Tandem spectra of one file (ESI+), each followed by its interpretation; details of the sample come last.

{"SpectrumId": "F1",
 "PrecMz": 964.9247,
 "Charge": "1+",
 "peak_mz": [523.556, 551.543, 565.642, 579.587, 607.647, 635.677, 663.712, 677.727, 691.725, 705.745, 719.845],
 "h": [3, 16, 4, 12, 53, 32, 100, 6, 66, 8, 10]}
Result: Ion formula probably C61H122NO6+. Retention 4474 s.

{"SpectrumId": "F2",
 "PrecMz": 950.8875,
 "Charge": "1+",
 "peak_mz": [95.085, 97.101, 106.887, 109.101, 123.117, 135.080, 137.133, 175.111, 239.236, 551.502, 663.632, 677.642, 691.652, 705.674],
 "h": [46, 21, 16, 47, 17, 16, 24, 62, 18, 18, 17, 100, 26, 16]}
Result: Low-mass fragments fit 137.133 C10H17+, 109.101 C8H13+, 95.085 C7H11+. Retention 4484 s.

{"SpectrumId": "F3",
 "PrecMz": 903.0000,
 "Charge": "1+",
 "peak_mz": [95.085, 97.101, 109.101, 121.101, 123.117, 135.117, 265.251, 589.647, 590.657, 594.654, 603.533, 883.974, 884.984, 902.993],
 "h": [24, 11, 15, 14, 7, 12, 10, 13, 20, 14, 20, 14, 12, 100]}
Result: Low-mass fragments fit 121.101 C9H13+, 109.101 C8H13+, 95.085 C7H11+. Retention 4487 s.

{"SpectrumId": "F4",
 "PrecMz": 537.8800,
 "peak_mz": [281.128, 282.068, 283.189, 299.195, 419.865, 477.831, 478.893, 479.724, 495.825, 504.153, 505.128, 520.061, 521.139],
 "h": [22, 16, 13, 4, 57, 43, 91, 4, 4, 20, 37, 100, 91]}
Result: Reads as inorganic or metal-containing ion. A better scan would help confirm this. (p = 0.78). Retention 4507 s.

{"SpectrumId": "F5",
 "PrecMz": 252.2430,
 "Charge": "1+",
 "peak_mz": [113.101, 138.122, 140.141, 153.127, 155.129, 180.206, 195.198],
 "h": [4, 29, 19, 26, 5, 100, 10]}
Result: Ion formula C15H30N3+; adduct and structure open. A better scan would help confirm this. Some main peaks are unassigned, so the spectrum may be mixed. Retention 4512 s.

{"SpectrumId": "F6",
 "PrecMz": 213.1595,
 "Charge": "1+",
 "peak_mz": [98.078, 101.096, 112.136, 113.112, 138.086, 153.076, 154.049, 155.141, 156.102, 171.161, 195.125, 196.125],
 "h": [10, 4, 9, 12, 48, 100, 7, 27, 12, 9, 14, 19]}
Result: Ion formula C11H21N2O2+; adduct and structure open. A better scan would help confirm this. Some main peaks are unassigned, so the spectrum may be mixed. Retention 4522 s.

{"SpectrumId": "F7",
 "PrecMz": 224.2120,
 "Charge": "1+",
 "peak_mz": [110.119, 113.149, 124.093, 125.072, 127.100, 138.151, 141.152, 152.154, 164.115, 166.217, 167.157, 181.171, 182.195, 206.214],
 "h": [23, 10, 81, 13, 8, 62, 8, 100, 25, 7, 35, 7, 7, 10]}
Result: Ion formula C13H26N3+; adduct and structure open. A better scan would help confirm this. Some main peaks are unassigned, so the spectrum may be mixed. Retention 4532 s.

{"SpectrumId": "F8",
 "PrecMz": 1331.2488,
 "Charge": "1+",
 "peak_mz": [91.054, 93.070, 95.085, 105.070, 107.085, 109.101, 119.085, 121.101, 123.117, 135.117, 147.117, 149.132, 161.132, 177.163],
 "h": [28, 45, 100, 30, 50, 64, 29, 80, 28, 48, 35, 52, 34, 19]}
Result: Low-mass fragments fit 121.101 C9H13+, 109.101 C8H13+, 95.085 C7H11+. Retention 4535 s.

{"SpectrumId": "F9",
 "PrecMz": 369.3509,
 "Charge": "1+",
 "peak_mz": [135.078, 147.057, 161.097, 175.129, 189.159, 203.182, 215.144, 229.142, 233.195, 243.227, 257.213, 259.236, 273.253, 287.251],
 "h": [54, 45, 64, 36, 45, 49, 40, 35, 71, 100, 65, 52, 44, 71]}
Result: Ion formula C27H45+; adduct and structure open. A better scan would help confirm this. Some main peaks are unassigned, so the spectrum may be mixed. Retention 4555 s.

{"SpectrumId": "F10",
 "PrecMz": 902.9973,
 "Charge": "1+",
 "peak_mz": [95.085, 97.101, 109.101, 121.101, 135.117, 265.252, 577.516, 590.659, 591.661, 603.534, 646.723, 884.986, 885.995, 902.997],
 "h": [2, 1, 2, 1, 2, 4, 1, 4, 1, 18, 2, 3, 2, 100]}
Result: Neutral losses: H2O to 884.986. Low-mass fragments fit 135.117 C10H15+, 109.101 C8H13+, 95.085 C7H11+. Retention 4566 s.

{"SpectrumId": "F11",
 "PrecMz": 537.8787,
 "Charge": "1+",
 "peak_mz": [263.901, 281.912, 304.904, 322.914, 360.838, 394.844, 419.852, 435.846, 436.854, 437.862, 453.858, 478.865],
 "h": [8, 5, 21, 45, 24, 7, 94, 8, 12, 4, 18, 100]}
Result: Reads as inorganic or metal-containing ion. (p = 0.80). Retention 4572 s.

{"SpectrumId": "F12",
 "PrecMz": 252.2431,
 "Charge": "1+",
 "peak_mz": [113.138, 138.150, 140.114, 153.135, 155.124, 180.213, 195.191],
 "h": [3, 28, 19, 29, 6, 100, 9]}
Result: Ion formula C15H30N3+; adduct and structure open. A better scan would help confirm this. Some main peaks are unassigned, so the spectrum may be mixed. Retention 4574 s.

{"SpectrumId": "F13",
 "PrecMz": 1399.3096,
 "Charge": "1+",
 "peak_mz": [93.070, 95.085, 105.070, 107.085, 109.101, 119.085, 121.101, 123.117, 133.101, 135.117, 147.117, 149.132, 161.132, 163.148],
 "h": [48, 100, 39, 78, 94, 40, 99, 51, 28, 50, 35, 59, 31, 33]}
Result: Low-mass fragments fit 121.101 C9H13+, 109.101 C8H13+, 95.085 C7H11+. Retention 4580 s.

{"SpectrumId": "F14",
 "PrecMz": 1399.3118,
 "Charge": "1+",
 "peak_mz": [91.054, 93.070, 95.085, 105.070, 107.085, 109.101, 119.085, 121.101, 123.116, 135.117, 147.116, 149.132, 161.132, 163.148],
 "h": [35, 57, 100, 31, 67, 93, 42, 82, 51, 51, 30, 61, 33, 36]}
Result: Low-mass fragments fit 121.101 C9H13+, 109.101 C8H13+, 95.085 C7H11+. Retention 4582 s.

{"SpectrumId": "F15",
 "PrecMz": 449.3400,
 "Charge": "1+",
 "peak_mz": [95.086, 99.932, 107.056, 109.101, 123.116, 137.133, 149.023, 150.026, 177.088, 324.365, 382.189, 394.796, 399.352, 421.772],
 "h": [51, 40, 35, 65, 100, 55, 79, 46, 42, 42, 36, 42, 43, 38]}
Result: Ion formula probably C31H45O2+. The call may need more than this one scan. Retention 4606 s.

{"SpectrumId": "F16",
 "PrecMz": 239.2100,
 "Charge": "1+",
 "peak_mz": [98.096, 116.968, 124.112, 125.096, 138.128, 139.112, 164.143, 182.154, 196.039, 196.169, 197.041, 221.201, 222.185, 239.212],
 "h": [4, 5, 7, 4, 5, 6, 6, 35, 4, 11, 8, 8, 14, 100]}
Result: C14H27N2O+; most likely C14H26N2O as [M+H]+. No structure assigned. (p = 0.71). Retention 4614 s.

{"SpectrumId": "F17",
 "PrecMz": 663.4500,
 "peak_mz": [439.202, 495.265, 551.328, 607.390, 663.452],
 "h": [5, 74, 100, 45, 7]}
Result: [M+H]+ of C42H63O4P, probably Tris(2,4-di-tert-butylphenyl)phosphate, CC(C)(C)c1ccc(OP(=O)(Oc2ccc(C(C)(C)C)cc2C(C)(C)C)Oc2ccc(C(C)(C)C)cc2C(C)(C)C)c(C(C)(C)C)c1. Class: Organic phosphoric acids and derivatives. (p = 0.80). Retention 4623 s.
Chance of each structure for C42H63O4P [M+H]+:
0.80 Tris(2,4-di-tert-butylphenyl)phosphate, CC(C)(C)c1ccc(OP(=O)(Oc2ccc(C(C)(C)C)cc2C(C)(C)C)Oc2ccc(C(C)(C)C)cc2C(C)(C)C)c(C(C)(C)C)c1
0.04 tris(3,5-ditert-butylphenyl) phosphate, CC(C)(C)c1cc(OP(=O)(Oc2cc(C(C)(C)C)cc(C(C)(C)C)c2)Oc2cc(C(C)(C)C)cc(C(C)(C)C)c2)cc(C(C)(C)C)c1
0.16 not listed

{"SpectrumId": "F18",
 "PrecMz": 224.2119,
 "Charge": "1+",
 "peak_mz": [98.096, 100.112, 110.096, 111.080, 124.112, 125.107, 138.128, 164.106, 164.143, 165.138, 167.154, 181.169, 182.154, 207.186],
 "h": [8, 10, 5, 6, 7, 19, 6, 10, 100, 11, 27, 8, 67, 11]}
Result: C13H26N3+; most likely C13H25N3 as [M+H]+. No structure assigned. (p = 0.87). Retention 4630 s.
Chance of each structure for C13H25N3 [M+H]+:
0.11 CC(C)C1N2CC3(C)CN1CC(C)(C2)C3N
0.89 not listed

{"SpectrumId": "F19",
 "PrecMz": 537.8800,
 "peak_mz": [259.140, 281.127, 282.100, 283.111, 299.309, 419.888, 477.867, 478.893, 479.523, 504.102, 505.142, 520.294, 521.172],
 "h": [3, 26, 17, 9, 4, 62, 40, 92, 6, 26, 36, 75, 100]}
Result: Reads as inorganic or metal-containing ion. A better scan would help confirm this. (p = 0.78). Retention 4637 s.

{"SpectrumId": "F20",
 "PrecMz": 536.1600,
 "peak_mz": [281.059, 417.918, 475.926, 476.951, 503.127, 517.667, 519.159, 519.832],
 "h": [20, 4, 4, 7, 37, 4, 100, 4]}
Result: Tentative formulas, best first: C21H30NO15+ (61% of fragment height). Retention 4646 s.

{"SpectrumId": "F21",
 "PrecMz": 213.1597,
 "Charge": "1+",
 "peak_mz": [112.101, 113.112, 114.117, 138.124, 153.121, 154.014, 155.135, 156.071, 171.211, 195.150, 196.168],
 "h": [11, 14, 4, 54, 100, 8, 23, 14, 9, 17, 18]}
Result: Ion formula C11H21N2O2+; adduct and structure open. A better scan would help confirm this. Some main peaks are unassigned, so the spectrum may be mixed. Retention 4670 s.

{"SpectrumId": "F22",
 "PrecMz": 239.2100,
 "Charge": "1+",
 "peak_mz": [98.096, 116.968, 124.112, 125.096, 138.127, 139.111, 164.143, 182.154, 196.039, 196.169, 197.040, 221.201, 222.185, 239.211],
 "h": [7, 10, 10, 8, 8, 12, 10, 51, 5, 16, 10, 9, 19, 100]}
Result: C14H27N2O+; most likely C14H26N2O as [M+H]+. No structure assigned. (p = 0.71). Retention 4677 s.

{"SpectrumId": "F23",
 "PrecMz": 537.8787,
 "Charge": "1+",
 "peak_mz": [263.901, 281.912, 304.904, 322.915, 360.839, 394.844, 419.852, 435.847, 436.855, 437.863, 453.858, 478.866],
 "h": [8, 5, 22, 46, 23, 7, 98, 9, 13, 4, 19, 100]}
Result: Reads as inorganic or metal-containing ion. (p = 0.80). Retention 4698 s.

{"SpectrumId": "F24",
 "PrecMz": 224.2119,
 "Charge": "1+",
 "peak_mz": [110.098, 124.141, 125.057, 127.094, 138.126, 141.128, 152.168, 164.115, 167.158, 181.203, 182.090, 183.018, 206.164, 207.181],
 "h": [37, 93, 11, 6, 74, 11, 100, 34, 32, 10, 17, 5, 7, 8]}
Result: Ion formula C13H26N3+; adduct and structure open. A better scan would help confirm this. Some main peaks are unassigned, so the spectrum may be mixed. Retention 4702 s.

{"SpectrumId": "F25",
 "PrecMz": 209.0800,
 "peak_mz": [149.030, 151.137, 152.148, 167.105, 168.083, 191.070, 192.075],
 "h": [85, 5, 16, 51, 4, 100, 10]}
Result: Ion formula C11H13O4+; adduct and structure open. Some main peaks are unassigned, so the spectrum may be mixed. Retention 4721 s.

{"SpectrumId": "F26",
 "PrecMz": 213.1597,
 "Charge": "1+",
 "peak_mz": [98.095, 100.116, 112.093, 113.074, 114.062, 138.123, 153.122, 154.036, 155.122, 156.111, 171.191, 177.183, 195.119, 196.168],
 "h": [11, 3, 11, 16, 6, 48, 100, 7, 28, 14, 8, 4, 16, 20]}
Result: Ion formula C11H21N2O2+; adduct and structure open. A better scan would help confirm this. Some main peaks are unassigned, so the spectrum may be mixed. Retention 4734 s.

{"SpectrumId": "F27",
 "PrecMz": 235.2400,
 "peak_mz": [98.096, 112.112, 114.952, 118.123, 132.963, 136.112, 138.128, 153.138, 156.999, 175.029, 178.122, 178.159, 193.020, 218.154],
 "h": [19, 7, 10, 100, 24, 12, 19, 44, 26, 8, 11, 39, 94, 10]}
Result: The ion at 118.123 would be the monomer if this is a proton-bound dimer. Retention 4751 s.

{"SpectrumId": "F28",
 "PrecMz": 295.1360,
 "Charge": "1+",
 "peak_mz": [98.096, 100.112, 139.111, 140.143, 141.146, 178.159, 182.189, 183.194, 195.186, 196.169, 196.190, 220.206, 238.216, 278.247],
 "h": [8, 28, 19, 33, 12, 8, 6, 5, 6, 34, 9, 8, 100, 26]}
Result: Low-mass fragments fit 100.112 C6H14N+, 98.096 C6H12N+. Retention 4752 s.

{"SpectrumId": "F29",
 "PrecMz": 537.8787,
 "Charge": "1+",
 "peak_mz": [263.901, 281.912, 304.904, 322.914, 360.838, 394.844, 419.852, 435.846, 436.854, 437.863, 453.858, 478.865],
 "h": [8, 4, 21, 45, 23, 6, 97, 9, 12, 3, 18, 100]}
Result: Reads as inorganic or metal-containing ion. (p = 0.80). Retention 4763 s.

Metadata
Source: Homo sapiens
Instrument: LTQ Orbitrap Velos
Extract: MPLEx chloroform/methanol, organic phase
Time: 0 h
Treatment: icMERS-CoV infection
Material: primary human airway epithelial cells
Method: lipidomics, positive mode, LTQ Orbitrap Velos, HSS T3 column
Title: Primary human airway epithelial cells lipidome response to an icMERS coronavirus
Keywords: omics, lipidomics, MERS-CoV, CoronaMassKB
